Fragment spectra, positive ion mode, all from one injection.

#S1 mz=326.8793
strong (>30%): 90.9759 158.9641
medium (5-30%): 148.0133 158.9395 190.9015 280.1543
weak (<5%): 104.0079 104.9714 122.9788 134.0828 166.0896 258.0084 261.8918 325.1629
Probably not a sample metabolite as such: salt cluster ion, C2H6O6Cl2Na4K+. tR 607 s.

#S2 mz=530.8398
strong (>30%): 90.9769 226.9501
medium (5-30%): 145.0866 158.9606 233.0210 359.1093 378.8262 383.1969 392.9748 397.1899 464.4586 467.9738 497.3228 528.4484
Likely inorganic or metal-containing ion. A better scan would help confirm this. tR 588 s.

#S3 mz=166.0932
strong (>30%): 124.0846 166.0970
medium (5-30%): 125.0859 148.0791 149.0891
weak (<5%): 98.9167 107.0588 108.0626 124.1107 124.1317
Ion formula probably C10H13O2+. What was isolated is the M+1 isotope of that ion. tR 594 s.

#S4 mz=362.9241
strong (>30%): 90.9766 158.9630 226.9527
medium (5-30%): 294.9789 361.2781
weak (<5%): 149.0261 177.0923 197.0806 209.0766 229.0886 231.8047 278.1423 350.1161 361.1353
Likely inorganic or metal-containing ion. tR 616 s.

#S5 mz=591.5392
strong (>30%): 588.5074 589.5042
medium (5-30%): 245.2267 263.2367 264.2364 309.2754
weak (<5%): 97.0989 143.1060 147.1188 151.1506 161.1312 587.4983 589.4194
Ion formula probably C38H71O4+. A better scan would help confirm this. tR 586 s.

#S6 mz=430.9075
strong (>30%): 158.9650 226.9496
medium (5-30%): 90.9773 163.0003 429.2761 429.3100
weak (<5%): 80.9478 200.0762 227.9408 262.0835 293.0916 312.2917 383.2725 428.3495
Likely inorganic or metal-containing ion. tR 629 s.

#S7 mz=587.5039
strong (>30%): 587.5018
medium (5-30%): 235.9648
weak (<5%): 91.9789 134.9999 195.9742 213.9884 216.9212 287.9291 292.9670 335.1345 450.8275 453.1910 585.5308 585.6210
Ion formula probably C36H68NaO4+. This ion alone may not settle the call. tR 620 s.

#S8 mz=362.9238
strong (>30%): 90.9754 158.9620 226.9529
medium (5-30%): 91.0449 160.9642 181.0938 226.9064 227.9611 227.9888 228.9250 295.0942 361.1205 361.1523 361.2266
Likely inorganic or metal-containing ion. tR 614 s.

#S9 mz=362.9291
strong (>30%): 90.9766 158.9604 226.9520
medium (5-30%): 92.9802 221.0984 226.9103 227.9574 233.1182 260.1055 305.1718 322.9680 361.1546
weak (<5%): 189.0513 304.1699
Likely inorganic or metal-containing ion. tR 628 s.

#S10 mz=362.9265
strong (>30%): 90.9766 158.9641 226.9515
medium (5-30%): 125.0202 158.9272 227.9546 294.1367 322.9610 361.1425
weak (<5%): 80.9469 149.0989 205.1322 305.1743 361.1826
Likely inorganic or metal-containing ion. tR 612 s.

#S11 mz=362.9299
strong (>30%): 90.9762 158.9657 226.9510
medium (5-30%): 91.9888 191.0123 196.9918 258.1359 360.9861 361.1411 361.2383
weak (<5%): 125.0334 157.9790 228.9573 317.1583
Likely inorganic or metal-containing ion. tR 592 s.

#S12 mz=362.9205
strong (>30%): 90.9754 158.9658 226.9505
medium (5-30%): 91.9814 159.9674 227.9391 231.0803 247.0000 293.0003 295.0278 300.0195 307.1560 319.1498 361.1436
Likely inorganic or metal-containing ion. tR 615 s.

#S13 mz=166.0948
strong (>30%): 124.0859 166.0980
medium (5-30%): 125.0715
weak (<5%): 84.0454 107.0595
Ion formula probably C10H13O2+. What was isolated is the M+1 isotope of that ion. tR 616 s.

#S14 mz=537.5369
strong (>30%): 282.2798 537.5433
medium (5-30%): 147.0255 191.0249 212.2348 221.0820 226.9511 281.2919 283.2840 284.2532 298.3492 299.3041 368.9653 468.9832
Formula candidates: C34H69N2O2+ (score 0.17, explains 38%). tR 620 s.

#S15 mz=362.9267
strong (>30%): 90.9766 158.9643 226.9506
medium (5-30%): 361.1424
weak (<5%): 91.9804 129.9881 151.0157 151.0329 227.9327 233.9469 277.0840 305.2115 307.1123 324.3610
Likely inorganic or metal-containing ion. tR 613 s.

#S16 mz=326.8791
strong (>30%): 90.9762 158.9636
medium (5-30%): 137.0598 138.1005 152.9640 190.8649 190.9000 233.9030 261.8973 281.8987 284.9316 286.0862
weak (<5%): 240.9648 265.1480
Probably not a sample metabolite as such: salt cluster ion, C2H4O4Cl2F3Na3K+. A better scan would help confirm this. tR 592 s.

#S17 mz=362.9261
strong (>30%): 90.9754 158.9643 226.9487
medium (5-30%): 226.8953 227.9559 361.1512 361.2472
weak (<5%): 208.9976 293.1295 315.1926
Likely inorganic or metal-containing ion. tR 619 s.

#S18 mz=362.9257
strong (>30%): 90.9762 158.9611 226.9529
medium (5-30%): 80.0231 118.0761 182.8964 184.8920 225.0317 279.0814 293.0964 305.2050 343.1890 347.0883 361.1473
Likely inorganic or metal-containing ion. tR 607 s.

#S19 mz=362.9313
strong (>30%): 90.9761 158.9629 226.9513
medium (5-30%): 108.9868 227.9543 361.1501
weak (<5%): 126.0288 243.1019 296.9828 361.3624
Probably not a sample metabolite as such: salt cluster ion, C2H9O10SNa6+. tR 621 s.

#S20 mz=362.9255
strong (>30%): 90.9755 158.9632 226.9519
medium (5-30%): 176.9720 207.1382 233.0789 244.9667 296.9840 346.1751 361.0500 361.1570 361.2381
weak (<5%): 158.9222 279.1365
Likely inorganic or metal-containing ion. tR 610 s.

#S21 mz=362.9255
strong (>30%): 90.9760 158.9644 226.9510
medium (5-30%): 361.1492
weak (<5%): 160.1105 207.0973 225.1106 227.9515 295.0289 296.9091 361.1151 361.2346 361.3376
Likely inorganic or metal-containing ion. tR 610 s.

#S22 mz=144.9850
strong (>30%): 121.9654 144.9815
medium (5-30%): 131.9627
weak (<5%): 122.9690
Ion formula probably C5H2N2NaS+. Some main peaks are unassigned, so the spectrum may be mixed. tR 627 s.

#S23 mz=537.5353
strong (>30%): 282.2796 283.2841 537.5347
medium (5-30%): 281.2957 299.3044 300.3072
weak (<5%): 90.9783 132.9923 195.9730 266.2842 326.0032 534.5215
[M+H]+ of C34H68N2O2; a weak lead is N-[2-(hexadecanoylamino)ethyl]hexadecanamide, CCCCCCCCCCCCCCCC(=O)NCCNC(=O)CCCCCCCCCCCCCCC or something close to it. A better scan would help confirm this. tR 621 s.
Peak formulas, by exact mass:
  266.2842 C18H36N+
  281.2957 C18H37N2+
  282.2796 C18H36NO+
  299.3044 C18H39N2O+
  537.5347 C34H69N2O2+ precursor
Possible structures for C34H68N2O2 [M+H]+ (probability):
  N-[2-(hexadecanoylamino)ethyl]hexadecanamide, CCCCCCCCCCCCCCCC(=O)NCCNC(=O)CCCCCCCCCCCCCCC, p=0.70
  not listed, p=0.30

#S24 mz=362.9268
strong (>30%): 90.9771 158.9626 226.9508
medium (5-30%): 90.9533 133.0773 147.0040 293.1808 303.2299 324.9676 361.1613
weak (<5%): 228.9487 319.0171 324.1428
Likely inorganic or metal-containing ion. tR 609 s.

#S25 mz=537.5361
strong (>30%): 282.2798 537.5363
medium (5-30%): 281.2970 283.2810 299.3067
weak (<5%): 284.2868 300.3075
[M+H]+ of C34H68N2O2; a weak lead is N-[2-(hexadecanoylamino)ethyl]hexadecanamide, CCCCCCCCCCCCCCCC(=O)NCCNC(=O)CCCCCCCCCCCCCCC or something close to it. A better scan would help confirm this. tR 622 s.
Peak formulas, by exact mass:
  281.2970 C18H37N2+
  282.2798 C18H36NO+
  299.3067 C18H39N2O+
  537.5363 C34H69N2O2+ precursor
Possible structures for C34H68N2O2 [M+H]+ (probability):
  N-[2-(hexadecanoylamino)ethyl]hexadecanamide, CCCCCCCCCCCCCCCC(=O)NCCNC(=O)CCCCCCCCCCCCCCC, p=0.69
  not listed, p=0.31

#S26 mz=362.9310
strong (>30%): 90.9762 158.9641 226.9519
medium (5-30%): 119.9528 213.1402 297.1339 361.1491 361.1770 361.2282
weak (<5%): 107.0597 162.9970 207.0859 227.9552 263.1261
Likely inorganic or metal-containing ion. tR 617 s.

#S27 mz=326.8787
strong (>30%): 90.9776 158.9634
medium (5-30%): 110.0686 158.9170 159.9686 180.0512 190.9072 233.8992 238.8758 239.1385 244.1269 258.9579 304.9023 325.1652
Likely inorganic or metal-containing ion. tR 590 s.

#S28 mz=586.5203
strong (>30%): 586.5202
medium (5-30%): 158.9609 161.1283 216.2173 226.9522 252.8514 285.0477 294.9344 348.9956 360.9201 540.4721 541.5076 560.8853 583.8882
Ion formula C36H69NNaO3+; adduct and structure open. This ion alone may not settle the call. Some main peaks are unassigned, so the spectrum may be mixed. tR 590 s.

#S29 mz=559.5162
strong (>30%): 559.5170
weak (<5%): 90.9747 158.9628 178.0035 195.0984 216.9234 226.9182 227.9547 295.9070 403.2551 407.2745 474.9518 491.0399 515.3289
Ion formula probably C34H68N2NaO2+. This ion alone may not settle the call. tR 619 s.

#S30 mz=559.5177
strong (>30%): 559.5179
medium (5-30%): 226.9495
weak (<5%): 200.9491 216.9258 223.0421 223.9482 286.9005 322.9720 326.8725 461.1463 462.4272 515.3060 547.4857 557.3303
Ion formula probably C34H68N2NaO2+. This ion alone may not settle the call. tR 618 s.

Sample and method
Species: Homo sapiens
MS platform: impact
Time: day 24
Clinical group: healthy
Material: feces
Extract: ethanol-water (9:1)
Method: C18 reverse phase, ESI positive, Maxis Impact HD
Data set: Malawi Legume Study
